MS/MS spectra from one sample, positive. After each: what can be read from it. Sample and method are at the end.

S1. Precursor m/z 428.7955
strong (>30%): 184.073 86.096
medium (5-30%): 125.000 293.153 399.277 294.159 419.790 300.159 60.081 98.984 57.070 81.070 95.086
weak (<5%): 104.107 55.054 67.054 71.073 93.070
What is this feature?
Fragments with one fitting formula: 95.086 C7H11+, 86.096 C5H12N+, 81.070 C6H9+, 60.081 C3H10N+, 57.070 C4H9+. RT = 340 s

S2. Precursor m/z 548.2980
strong (>30%): 363.289 [C23H39O3+] 88.039 [C3H6NO2+] 67.054 [C5H7+]
medium (5-30%): 81.070 [C6H9+] 93.070 [C7H9+] 98.984 [H4O4P+] 95.086 [C7H11+] 79.054 [C6H7+] 55.055 [C4H7+] 106.050 [C3H8NO3+] 91.054 [C7H7+] 69.070 [C5H9+] 107.086 [C8H11+] 121.101 [C9H13+] 184.073 [C5H15NO4P+] 105.070 [C8H9+] 289.254 [C20H33O+] 155.010 [C3H8O5P+]
Annotation?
A weak lead: LPS 20:3, C26H46NO9P, [M+H]+. RT = 344 s

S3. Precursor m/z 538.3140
strong (>30%): 339.289 [C21H39O3+] 102.055 [C4H8NO2+]
medium (5-30%): 56.050 [C3H6N+] 69.070 [C5H9+] 55.055 [C4H7+] 81.070 [C6H9+] 95.086 [C7H11+] 83.086 [C6H11+] 67.055 [C5H7+] 57.034 [C3H5O+] 57.070 [C4H9+] 93.070 [C7H9+] 97.101 [C7H13+] 98.984 [H4O4P+] 109.101 [C8H13+]
weak (<5%): 121.101 [C9H13+] 79.054 [C6H7+] 135.117 [C10H15+]
Annotation?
Likely formula C25H48NO9P ([M+H]+, ion C25H49NO9P+). Likely class: Glycerophospholipids. RT = 344 s.
Possible structures for C25H48NO9P [M+H]+ (probability): 0.20 CCCCCCCCC=CCCCCCCCC(=O)OCC(O)COP(=O)(O)OC(C)C(N)C(=O)O; 0.80 something else

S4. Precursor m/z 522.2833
strong (>30%): 337.274 [C21H37O3+] 184.073 [C5H15NO4P+] 81.070 [C6H9+] 67.054 [C5H7+]
medium (5-30%): 95.086 [C7H11+] 88.039 [C3H6NO2+] 86.097 [C5H12N+] 69.070 [C5H9+] 104.107 [C5H14NO+] 55.055 [C4H7+] 98.984 [H4O4P+] 125.000 [C2H6O4P+] 79.054 [C6H7+] 83.086 [C6H11+] 109.102 [C8H13+] 93.070 [C7H9+] 106.050 [C3H8NO3+] 57.070 [C4H9+]
Which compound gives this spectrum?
Likely the lipid LPS 18:2 (C24H44NO9P, [M+H]+). RT = 346 s

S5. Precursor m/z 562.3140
strong (>30%): 102.055 [C4H8NO2+] 363.290 [C23H39O3+] 56.050 [C3H6N+] 67.054 [C5H7+]
medium (5-30%): 81.070 [C6H9+] 95.086 [C7H11+] 93.070 [C7H9+] 79.054 [C6H7+] 69.070 [C5H9+] 55.055 [C4H7+] 91.054 [C7H7+] 57.070 [C4H9+] 98.984 107.086 [C8H11+] 57.034 [C3H5O+] 121.101 [C9H13+] 120.066 [C4H10NO3+]
weak (<5%): 71.086 [C5H11+]
What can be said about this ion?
A weak lead: LPS 19:0, C25H50NO9P, [M+Na]+. This ion alone may not settle the call. RT = 349 s

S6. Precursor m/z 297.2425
strong (>30%): 57.070 [C4H9+] 71.086 [C5H11+] 81.070 [C6H9+] 232.928 95.085 [C7H11+] 69.070 [C5H9+] 279.233 [C18H31O2+ loss of H2O] 84.960 67.054 [C5H7+] 83.086 [C6H11+] 158.927 247.243 121.101 [C9H13+] 55.055 [C4H7+] 93.070 [C7H9+] 255.944 109.101 [C8H13+] 214.918
Identity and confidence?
Composition C18H33O3+; not identified further. This scan alone may not settle the call. RT = 351 s

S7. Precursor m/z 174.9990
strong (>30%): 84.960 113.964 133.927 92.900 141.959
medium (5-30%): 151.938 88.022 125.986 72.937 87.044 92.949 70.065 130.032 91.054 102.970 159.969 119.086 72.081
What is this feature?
Reads as inorganic or metal-containing ion. RT = 353 s

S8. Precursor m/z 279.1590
strong (>30%): 149.023 [C8H5O3+]
medium (5-30%): 219.057 81.070 [C6H9+] 67.054 [C5H7+] 95.086 [C7H11+] 57.070 [C4H9+] 84.960
weak (<5%): 93.070 [C7H9+] 167.034 [C8H7O4+] 109.101 [C8H13+] 71.086 [C5H11+] 121.029 [C7H5O2+] 201.046 79.054 121.101
Annotation?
Likely formula C16H22O4 ([M+H]+, ion C16H23O4+). Likely class: Benzene and substituted derivatives. RT = 356 s.
Possible structures for C16H22O4 [M+H]+ (probability): 0.30 Dibutyl phthalate, CCCCOC(=O)c1ccccc1C(=O)OCCCC; 0.08 Diisobutyl phthalate, CC(C)COC(=O)c1ccccc1C(=O)OCC(C)C; 0.62 something else

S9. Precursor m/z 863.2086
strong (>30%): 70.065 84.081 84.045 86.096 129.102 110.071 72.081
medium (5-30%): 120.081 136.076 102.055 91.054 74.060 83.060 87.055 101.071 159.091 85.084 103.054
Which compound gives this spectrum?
Fragments with one fitting formula: 159.091 C10H11N2+, 136.076 C8H10NO+, 129.102 C6H13N2O+, 120.081 C8H10N+, 110.071 C5H8N3+, 103.054 C8H7+, 102.055 C4H8NO2+, 101.071 C4H9N2O+, 91.054 C7H7+, 87.055 C3H7N2O+, 86.096 C5H12N+, 84.081 C5H10N+, 84.045 C4H6NO+, 83.060 C4H7N2+, 74.060 C3H8NO+, 72.081 C4H10N+, 70.065 C4H8N+. RT = 357 s

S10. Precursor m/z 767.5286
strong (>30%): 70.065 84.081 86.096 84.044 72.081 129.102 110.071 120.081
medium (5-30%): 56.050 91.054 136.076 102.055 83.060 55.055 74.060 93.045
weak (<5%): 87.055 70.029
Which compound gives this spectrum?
Fragments with one fitting formula: 136.076 C8H10NO+, 129.102 C6H13N2O+, 120.081 C8H10N+, 110.071 C5H8N3+, 102.055 C4H8NO2+, 93.045 C5H5N2+, 91.054 C7H7+, 86.096 C5H12N+, 84.081 C5H10N+, 84.044 C4H6NO+, 83.060 C4H7N2+, 74.060 C3H8NO+, 72.081 C4H10N+, 70.065 C4H8N+, 56.050 C3H6N+, 55.055 C4H7+. RT = 358 s

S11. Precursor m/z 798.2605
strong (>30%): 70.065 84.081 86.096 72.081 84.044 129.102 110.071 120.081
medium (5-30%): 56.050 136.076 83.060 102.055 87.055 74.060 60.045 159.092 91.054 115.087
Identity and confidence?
Fragments with one fitting formula: 159.092 C10H11N2+, 136.076 C8H10NO+, 129.102 C6H13N2O+, 120.081 C8H10N+, 115.087 C5H11N2O+, 110.071 C5H8N3+, 102.055 C4H8NO2+, 91.054 C7H7+, 87.055 C3H7N2O+, 86.096 C5H12N+, 84.081 C5H10N+, 84.044 C4H6NO+, 83.060 C4H7N2+, 74.060 C3H8NO+, 72.081 C4H10N+, 70.065 C4H8N+, 60.045 C2H6NO+, 56.050 C3H6N+. RT = 362 s

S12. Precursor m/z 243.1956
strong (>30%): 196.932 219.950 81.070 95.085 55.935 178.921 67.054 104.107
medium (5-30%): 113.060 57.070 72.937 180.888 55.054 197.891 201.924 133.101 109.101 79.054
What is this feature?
Tentative composition C14H27O3+. Some main peaks are unassigned, so the spectrum may be mixed. RT = 385 s

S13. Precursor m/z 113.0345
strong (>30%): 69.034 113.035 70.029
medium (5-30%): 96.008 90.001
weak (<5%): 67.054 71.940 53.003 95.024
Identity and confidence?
Composition C4H5N2O2+; not identified further. RT = 402 s

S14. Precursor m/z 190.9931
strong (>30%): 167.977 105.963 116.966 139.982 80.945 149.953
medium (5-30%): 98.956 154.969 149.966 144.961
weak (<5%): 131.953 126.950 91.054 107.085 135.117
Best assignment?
Reads as inorganic or metal-containing ion. RT = 450 s

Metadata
Organism or sample type: Mus musculus
Instrument: Q Exactive
Preparation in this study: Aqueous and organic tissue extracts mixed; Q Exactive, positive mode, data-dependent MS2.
Method: Q Exactive, positive mode, ddMS2
Material: oesophagus tissue
Extract: aqueous and organic extracts mixed
Project: Mice GIMap Oesophagus Positive
